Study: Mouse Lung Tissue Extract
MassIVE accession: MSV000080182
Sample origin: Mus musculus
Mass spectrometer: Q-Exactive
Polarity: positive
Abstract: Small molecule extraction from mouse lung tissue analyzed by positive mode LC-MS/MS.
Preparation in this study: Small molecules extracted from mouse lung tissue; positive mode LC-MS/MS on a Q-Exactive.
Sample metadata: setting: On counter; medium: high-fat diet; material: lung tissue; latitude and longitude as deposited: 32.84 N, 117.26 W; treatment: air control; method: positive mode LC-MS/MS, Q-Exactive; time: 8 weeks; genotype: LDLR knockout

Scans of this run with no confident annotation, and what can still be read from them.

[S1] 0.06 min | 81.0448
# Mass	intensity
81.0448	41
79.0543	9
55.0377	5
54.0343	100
Ion C4H5N2+, likely [M+H]+ of C4H4N2; structure open.
Chance of each structure for C4H4N2 [M+H]+: Pyrazine, c1cnccn1, p=0.28 | Pyrimidine, c1cncnc1, p=0.16 | Pyridazine, c1ccnnc1, p=0.05 | something else, p=0.51
Peak formulas, by exact mass: 54.0343 = C3H4N+ (loss of HCN) | 81.0448 = precursor

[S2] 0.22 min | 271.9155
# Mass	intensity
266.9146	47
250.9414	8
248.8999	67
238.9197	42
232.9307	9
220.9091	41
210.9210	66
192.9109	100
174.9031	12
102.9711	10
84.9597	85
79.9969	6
Reads as inorganic or metal-containing ion.

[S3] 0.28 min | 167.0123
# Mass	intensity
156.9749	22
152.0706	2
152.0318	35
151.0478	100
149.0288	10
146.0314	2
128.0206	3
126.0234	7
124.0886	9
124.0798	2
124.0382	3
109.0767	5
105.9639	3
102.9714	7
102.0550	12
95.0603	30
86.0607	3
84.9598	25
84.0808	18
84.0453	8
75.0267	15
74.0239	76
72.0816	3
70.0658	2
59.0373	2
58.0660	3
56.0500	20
Reads as inorganic or metal-containing ion. This scan alone may not settle the call.

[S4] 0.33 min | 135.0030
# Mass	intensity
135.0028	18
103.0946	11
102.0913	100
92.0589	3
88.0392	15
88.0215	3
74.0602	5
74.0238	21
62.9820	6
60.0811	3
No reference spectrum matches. No confident formula.

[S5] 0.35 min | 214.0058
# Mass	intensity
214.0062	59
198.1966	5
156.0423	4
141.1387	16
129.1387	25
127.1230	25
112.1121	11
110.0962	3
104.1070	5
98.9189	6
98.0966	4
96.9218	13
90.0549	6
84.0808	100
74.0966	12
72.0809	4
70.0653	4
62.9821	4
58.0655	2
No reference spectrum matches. No confident formula.

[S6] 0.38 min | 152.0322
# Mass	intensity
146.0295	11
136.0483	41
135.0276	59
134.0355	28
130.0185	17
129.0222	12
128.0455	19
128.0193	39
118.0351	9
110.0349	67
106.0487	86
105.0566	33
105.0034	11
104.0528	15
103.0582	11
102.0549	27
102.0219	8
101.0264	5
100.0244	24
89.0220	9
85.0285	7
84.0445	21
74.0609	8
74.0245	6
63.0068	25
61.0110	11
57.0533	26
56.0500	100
Tentative composition C5H7NNaO3+. Some main peaks are unassigned, so the spectrum may be mixed.

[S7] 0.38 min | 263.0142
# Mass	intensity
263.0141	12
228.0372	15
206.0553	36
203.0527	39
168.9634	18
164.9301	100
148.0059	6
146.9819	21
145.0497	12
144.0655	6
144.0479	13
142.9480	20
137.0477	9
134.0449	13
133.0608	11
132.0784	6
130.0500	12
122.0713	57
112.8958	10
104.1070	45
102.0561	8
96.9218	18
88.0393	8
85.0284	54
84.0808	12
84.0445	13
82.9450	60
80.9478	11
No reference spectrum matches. No confident formula.

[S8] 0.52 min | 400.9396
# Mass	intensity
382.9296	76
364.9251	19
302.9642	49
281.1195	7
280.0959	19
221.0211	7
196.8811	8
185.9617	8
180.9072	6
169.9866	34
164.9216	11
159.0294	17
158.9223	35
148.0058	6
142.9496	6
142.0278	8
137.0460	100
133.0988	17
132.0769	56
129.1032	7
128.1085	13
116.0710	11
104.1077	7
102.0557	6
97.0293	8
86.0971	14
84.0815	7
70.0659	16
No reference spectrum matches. No confident formula. Losses from the precursor: H2O to 382.9296, H3PO4 to 302.9642. Low-mass fragments fit 129.1032 C6H13N2O+, 116.0710 C5H10NO2+, 104.1077 C5H14NO+, 102.0557 C4H8NO2+, 97.0293 C5H5O2+, 86.0971 C5H12N+, 84.0815 C5H10N+, 70.0659 C4H8N+. Often a marker: 70.0659 (proline immonium); isomers are possible.

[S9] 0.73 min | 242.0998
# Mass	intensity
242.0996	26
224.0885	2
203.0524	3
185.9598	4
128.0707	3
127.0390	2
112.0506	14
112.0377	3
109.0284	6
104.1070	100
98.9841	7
[M+Na]+ of C9H17NO5, probably pantothenic acid, CC(C)(CO)C(O)C(=O)NCCC(=O)O.
Chance of each structure for C9H17NO5 [M+Na]+: pantothenic acid, CC(C)(CO)C(O)C(=O)NCCC(=O)O, p=0.84 | something else, p=0.16
Peak formulas, by exact mass: 104.1070 = C5H14NO+ | 109.0284 = C6H5O2+ | 242.0996 = precursor

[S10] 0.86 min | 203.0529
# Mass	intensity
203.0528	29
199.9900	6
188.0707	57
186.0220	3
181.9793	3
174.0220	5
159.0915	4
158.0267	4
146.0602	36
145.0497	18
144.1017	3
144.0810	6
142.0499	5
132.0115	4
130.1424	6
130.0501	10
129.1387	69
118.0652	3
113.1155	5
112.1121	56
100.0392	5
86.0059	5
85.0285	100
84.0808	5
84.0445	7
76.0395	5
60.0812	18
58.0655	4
Tentative composition C6H12NaO6+. Some main peaks are unassigned, so the spectrum may be mixed.

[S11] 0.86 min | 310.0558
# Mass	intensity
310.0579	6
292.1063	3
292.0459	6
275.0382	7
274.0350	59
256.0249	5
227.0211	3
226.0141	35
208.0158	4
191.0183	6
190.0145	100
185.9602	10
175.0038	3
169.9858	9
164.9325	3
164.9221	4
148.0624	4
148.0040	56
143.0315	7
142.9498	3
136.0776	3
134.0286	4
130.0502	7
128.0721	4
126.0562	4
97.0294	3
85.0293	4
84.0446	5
Ion C8H17NNaO8S+, likely [M+Na]+ of C8H17NO8S; structure open. This ion alone may not settle the call.
Peak formulas, by exact mass: 84.0446 = C4H6NO+ | 130.0502 = C5H8NO3+ | 143.0315 = C4H8NaO4+ | 148.0040 = C2H7NNaO3S+ | 190.0145 = C4H9NNaO4S+ | 292.0459 = C8H15NNaO7S+ (loss of H2O) | 310.0579 = precursor

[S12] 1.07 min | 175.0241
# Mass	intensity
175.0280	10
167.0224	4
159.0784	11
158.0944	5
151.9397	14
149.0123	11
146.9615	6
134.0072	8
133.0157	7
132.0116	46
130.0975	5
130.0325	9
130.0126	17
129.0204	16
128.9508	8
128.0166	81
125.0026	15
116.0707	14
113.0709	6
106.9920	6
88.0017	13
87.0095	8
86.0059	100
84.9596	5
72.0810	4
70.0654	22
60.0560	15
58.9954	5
Tentative composition C6H8NO3S+. What was isolated is the M+1 isotope of that ion.

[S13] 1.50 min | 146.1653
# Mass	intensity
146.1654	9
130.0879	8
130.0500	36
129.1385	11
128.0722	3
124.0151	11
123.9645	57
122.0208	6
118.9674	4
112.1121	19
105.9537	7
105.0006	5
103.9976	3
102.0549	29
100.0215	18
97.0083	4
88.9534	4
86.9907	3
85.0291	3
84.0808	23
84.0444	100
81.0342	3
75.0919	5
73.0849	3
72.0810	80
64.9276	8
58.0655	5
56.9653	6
Ion formula C7H20N3+; adduct and structure open. Some main peaks are unassigned, so the spectrum may be mixed.

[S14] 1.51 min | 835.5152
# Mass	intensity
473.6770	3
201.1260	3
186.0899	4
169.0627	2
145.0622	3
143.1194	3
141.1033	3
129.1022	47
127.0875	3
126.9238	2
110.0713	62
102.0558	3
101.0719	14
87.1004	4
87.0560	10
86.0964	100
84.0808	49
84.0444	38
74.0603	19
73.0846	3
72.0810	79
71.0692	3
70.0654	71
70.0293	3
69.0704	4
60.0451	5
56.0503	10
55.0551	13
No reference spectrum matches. No confident formula. Low-mass fragments fit 101.0719 C4H9N2O+, 87.0560 C3H7N2O+, 86.0964 C5H12N+, 84.0808 C5H10N+, 84.0444 C4H6NO+, 74.0603 C3H8NO+, 72.0810 C4H10N+, 70.0654 C4H8N+, 56.0503 C3H6N+, 55.0551 C4H7+. Often a marker: 86.0964 (leucine or isoleucine immonium), 84.0808 (lysine or pipecolate immonium), 84.0444 (glutamate or glutamine fragment); isomers are possible.

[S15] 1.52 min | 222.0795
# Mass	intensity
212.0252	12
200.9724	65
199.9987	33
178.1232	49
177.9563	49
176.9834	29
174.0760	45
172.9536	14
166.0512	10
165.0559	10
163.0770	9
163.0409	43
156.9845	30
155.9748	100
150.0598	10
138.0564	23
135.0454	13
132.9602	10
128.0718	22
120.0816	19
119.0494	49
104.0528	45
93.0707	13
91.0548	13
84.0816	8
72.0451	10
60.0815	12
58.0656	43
Ion C8H16NO4S+, likely [M+H]+ of C8H15NO4S; structure open.

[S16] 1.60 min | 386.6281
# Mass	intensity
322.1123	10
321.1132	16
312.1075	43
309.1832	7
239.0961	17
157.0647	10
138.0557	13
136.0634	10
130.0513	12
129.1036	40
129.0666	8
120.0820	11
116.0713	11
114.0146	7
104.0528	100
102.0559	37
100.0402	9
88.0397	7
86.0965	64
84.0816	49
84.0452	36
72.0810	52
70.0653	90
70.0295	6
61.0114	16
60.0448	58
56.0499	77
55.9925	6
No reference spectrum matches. No confident formula. Low-mass fragments fit 138.0557 C7H8NO2+, 120.0820 C8H10N+, 116.0713 C5H10NO2+, 102.0559 C4H8NO2+, 100.0402 C4H6NO2+, 88.0397 C3H6NO2+, 86.0965 C5H12N+, 84.0816 C5H10N+, 84.0452 C4H6NO+, 72.0810 C4H10N+, 70.0653 C4H8N+, 70.0295 C3H4NO+, 60.0448 C2H6NO+, 56.0499 C3H6N+. Often a marker: 86.0965 (leucine or isoleucine immonium), 84.0816 (lysine or pipecolate immonium), 84.0452 (glutamate or glutamine fragment); isomers are possible.

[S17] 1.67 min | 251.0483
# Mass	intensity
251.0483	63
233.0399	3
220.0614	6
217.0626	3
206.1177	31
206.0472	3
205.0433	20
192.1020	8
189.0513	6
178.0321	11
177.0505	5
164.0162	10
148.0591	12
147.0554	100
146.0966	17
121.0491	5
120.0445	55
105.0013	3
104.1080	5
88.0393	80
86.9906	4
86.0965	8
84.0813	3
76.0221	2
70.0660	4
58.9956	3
Ion C11H11N2O3S+, likely [M+H]+ of C11H10N2O3S; structure open.
Peak formulas, by exact mass: 86.9906 = C3H3OS+ | 88.0393 = C3H6NO2+ | 120.0445 = C7H6NO+ | 147.0554 = C8H7N2O+ | 164.0162 = C8H6NOS+ (loss of C3H5NO2) | 178.0321 = C9H8NOS+ (loss of C2H3NO2) | 205.0433 = C10H9N2OS+ (loss of CH2O2) | 251.0483 = precursor

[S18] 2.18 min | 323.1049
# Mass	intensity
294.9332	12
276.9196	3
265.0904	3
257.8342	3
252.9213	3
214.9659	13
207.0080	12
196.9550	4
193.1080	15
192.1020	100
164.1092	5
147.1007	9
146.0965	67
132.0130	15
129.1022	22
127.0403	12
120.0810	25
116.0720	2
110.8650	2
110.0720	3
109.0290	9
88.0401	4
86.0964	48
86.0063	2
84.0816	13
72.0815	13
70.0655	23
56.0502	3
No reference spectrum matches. No confident formula. Low-mass fragments fit 146.0965 C10H12N+, 120.0810 C8H10N+, 109.0290 C6H5O2+, 86.0964 C5H12N+, 84.0816 C5H10N+, 72.0815 C4H10N+, 70.0655 C4H8N+. Often a marker: 120.0810 (phenylalanine immonium), 86.0964 (leucine or isoleucine immonium), 70.0655 (proline immonium); isomers are possible.

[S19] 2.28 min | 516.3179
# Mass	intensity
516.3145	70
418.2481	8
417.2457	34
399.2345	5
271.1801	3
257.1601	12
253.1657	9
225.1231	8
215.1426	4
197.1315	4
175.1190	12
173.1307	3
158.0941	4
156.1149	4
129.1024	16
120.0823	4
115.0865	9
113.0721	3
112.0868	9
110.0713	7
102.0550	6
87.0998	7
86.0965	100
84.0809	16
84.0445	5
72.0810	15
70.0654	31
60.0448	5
Ion C22H42N7O7+, likely [M+H]+ of C22H41N7O7; structure open.
Peak formulas, by exact mass: 60.0448 = C2H6NO+ | 70.0654 = C4H8N+ | 72.0810 = C4H10N+ | 84.0445 = C4H6NO+ | 84.0809 = C5H10N+ | 86.0965 = C5H12N+ | 102.0550 = C4H8NO2+ | 110.0713 = C5H8N3+ | 112.0868 = C5H10N3+ | 115.0865 = C5H11N2O+ | 129.1024 = C6H13N2O+ | 175.1190 = C6H15N4O2+ | 197.1315 = C15H17+ | 225.1231 = C11H17N2O3+ | 257.1601 = C11H21N4O3+ | 399.2345 = C17H31N6O5+ | 417.2457 = C17H33N6O6+ (loss of C5H9NO) | 516.3145 = precursor
